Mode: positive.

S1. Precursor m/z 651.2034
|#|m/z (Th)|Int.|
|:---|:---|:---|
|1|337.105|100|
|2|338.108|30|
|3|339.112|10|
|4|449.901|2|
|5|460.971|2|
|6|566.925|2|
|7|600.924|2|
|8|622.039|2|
Tentative formulas, best first: C34H35O13+ (score 0.10, explains 55%). Eluted at 0.2 min.

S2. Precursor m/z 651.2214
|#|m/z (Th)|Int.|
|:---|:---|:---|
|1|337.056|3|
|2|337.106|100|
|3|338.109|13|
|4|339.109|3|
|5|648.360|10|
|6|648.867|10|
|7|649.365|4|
Best ion formula, uncertain: C36H36NaO10+. (p = 0.87). Eluted at 3.0 min.

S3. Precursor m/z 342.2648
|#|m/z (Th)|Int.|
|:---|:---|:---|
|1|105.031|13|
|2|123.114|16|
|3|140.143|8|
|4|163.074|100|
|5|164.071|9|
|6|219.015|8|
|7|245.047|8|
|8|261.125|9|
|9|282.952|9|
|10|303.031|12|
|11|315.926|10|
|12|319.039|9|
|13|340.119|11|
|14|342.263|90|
Small ions: 140.143 C9H18N+. Tentative formulas, best first: C19H36NO4+ (score 0.09, explains 29%). Eluted at 3.1 min.

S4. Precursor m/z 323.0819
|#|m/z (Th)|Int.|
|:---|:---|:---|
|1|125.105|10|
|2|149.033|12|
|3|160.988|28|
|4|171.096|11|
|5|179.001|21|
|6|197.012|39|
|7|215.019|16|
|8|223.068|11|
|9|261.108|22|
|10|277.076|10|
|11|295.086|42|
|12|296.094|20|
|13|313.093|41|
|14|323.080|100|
Precursor loses CO to 295.086, CH2O2 to 277.076. Eluted at 3.4 min.

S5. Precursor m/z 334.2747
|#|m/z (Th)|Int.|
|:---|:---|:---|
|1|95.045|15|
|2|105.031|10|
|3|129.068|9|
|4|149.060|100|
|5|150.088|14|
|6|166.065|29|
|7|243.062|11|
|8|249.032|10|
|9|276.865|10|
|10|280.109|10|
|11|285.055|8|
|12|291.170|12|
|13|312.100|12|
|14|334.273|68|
Tentative formulas, best first: C21H36NO2+ (score 0.12, explains 28%). Eluted at 3.7 min.

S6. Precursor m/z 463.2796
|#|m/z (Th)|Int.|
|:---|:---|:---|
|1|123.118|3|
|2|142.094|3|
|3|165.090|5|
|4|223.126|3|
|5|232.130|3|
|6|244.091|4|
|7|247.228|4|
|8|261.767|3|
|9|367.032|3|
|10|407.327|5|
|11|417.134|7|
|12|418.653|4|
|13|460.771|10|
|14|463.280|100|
Small ions: 123.118 C9H15+. Eluted at 4.7 min.

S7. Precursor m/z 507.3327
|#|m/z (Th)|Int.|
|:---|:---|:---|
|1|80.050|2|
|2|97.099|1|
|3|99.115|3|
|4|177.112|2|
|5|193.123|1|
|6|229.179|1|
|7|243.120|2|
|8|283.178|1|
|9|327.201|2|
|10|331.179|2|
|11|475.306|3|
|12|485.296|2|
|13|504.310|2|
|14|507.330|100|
Precursor loses CH4O to 475.306. Best ion formula, uncertain: C27H48NaO7+. This ion alone may not settle the call. Eluted at 4.8 min.

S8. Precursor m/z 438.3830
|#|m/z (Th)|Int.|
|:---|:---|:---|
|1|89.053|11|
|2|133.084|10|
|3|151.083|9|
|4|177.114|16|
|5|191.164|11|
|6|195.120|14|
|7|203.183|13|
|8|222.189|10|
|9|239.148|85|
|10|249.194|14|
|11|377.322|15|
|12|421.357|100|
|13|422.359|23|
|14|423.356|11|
Precursor loses NH3 to 421.357. Best ion formula, uncertain: C23H52NO6+. A better scan would help confirm this. Eluted at 5.1 min.

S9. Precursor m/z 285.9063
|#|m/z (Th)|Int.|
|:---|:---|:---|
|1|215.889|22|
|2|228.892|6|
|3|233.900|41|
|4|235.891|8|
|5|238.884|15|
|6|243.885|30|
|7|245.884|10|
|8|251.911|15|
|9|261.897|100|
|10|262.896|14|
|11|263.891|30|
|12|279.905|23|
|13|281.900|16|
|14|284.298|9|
Reads as inorganic or metal-containing ion. (p = 0.80). Eluted at 7.1 min.

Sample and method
Organism or sample type: Homo sapiens
Instrument: maXis
Study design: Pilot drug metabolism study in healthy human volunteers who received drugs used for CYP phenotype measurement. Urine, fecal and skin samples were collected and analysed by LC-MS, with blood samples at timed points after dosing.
This injection: material: feces; clinical group: healthy
Dataset: DrugMetabolism
MassIVE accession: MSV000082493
